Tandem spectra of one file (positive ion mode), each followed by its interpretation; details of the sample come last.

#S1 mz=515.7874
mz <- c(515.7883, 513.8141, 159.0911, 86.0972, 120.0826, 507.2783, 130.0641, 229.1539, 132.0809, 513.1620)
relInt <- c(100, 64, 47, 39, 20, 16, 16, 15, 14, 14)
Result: By mass alone: 132.0809 C9H10N+, 86.0972 C5H12N+. Often a marker: 86.0972 (leucine or isoleucine immonium); isomers are possible. Retention time: 181 s.

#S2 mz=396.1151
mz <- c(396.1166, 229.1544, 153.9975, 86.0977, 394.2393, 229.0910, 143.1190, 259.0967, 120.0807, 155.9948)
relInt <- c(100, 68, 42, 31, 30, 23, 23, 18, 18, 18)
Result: By mass alone: 143.1190 C7H15N2O+, 120.0807 C8H10N+. Often a marker: 120.0807 (phenylalanine immonium); isomers are possible. Retention time: 185 s.

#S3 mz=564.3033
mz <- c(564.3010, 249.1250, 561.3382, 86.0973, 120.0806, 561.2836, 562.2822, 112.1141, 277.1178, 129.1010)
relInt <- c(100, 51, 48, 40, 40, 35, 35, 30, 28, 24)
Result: Ion formula probably C27H42N5O8+. Retention time: 204 s.
Assigned peaks: m/z 86.0973 C5H12N+; m/z 120.0806 C8H10N+; m/z 249.1250 C13H17N2O3+; m/z 564.3010 C27H42N5O8+ precursor

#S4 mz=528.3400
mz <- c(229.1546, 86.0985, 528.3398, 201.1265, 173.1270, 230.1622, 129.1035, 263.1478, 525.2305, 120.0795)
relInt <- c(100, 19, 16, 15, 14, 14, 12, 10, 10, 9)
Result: Ion formula probably C25H46N5O7+. Retention time: 205 s.
Assigned peaks: m/z 129.1035 C6H13N2O+; m/z 201.1265 C12H15N3+•; m/z 229.1546 C11H21N2O3+; m/z 230.1622 C9H20N5O2+; m/z 528.3398 C25H46N5O7+ precursor

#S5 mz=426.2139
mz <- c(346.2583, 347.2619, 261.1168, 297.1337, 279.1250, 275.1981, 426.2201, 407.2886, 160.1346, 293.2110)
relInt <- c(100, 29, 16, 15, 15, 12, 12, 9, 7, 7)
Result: Losses from the precursor: SO3 to 346.2583. Retention time: 264 s.

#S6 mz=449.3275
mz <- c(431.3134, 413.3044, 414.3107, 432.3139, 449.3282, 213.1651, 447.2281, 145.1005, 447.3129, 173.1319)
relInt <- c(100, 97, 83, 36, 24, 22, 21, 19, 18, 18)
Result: Ion formula probably C27H45O5+. Retention time: 352 s.

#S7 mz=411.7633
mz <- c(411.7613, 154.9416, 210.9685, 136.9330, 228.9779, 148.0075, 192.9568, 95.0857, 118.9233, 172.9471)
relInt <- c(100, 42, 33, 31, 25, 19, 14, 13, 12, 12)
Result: By mass alone: 95.0857 C7H11+. Retention time: 506 s.

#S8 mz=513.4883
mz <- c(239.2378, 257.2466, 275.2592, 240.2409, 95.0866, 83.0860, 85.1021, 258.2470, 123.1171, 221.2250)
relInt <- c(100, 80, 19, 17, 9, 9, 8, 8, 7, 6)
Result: Ion formula probably C32H65O4+. This ion alone may not settle the call. Retention time: 622 s.
Assigned peaks: m/z 83.0860 C6H11+; m/z 85.1021 C6H13+; m/z 95.0866 C7H11+; m/z 123.1171 C9H15+; m/z 239.2378 C16H31O+; m/z 275.2592 C16H35O3+

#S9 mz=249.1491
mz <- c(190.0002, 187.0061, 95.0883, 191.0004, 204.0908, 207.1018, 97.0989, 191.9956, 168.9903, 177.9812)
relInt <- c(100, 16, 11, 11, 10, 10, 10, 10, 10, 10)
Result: Losses from the precursor: C3H6 to 207.1018, C2H7N to 204.0908. Retention time: 640 s.

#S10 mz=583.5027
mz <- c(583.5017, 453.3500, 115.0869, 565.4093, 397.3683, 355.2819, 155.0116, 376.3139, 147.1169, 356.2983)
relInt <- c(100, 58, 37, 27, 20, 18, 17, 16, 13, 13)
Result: By mass alone: 147.1169 C11H15+, 115.0869 C5H11N2O+. Retention time: 664 s.

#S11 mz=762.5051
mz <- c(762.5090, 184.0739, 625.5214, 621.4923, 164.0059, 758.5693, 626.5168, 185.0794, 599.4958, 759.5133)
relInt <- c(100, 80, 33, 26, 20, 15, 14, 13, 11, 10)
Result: Ion formula probably C41H74NNaO8P+. Likely class: Glycerophospholipids. Retention time: 794 s.
Assigned peaks: m/z 621.4923 C37H68NO4P+•; m/z 626.5168 C40H68NO4+; m/z 762.5090 C41H74NNaO8P+ precursor

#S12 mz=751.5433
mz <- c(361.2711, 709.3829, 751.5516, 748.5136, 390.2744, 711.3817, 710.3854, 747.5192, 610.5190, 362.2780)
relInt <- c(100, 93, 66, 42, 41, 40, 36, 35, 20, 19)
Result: Ion formula probably C43H77NO7P+. What was isolated is the M+1 isotope of that ion. Retention time: 835 s.

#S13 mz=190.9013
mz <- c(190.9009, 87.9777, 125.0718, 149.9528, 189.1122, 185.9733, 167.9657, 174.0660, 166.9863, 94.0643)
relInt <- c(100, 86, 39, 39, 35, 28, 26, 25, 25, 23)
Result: No confident match or formula. Retention time: 855 s.

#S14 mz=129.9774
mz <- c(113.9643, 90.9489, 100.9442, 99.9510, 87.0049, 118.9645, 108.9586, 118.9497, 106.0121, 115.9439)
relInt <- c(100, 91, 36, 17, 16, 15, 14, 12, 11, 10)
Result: Reads as inorganic or metal-containing ion. Retention time: 899 s.

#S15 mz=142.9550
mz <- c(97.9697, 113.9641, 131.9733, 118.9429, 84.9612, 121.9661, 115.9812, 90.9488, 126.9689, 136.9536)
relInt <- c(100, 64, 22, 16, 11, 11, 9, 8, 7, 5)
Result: Reads as inorganic or metal-containing ion. Retention time: 901 s.

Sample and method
Species: Mus musculus
Mass spectrometer: maXis
Genotype: wild type
Strain: C57Bl/6
Treatment: high-fat diet
Extract: ethanol-water (9:1)
Method: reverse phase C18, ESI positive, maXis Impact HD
Antibiotics: none
Health: NASH, obesity, HCC
Material: feces
Time: 11 months
Title: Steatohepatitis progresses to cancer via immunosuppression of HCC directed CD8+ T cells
